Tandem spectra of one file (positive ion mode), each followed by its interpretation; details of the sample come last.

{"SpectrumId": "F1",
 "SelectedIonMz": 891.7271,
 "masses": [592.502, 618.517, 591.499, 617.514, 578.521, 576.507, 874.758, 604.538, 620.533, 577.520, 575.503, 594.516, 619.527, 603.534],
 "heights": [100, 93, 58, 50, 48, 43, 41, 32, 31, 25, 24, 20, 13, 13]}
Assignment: Tentative composition C57H96NO6+. The selected precursor is its M+1 isotope peak. Confidence 0.61. Observed at 9.5 min.

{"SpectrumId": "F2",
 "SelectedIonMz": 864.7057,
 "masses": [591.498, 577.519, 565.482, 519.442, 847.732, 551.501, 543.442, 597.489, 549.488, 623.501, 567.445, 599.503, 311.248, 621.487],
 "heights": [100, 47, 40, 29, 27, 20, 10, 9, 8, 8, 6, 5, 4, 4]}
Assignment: Ion formula C55H94NO6+; adduct and structure open. Class: Glycerolipids. A better scan would help confirm this. Confidence 0.96. Observed at 9.6 min.
Peaks:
  549.488 C35H65O4+
  551.501 C35H67O4+
  565.482 C35H65O5+
  577.519 C37H69O4+
  591.498 C37H67O5+
  597.489 C39H65O4+
  599.503 C39H67O4+
  623.501 C41H67O4+

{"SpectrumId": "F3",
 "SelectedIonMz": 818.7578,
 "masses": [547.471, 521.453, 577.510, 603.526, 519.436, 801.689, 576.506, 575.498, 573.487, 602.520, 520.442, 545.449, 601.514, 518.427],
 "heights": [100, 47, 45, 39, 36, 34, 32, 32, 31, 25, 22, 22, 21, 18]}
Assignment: Tentative composition C52H100NO5+. Another ion of the same compound would help confirm this. Observed at 9.8 min.

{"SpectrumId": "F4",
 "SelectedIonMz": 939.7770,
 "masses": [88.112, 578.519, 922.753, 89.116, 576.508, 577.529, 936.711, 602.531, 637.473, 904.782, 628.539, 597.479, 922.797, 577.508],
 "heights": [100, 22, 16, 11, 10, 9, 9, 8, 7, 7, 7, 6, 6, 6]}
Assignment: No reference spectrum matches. No formula scored well. Losses from the precursor: NH3 to 922.753. Small ions: 88.112 C5H14N+. Observed at 9.9 min.

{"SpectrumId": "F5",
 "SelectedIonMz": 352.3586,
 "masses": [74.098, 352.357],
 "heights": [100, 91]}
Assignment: Tentative composition C23H46NO+. A better scan would help confirm this. Observed at 12.5 min.

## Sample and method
Sample origin: Mus musculus
This injection: material: sciatic nerve; strain: C57BL/6; treatment: high-fat diet plus streptozotocin; time: 24 weeks of age
Project: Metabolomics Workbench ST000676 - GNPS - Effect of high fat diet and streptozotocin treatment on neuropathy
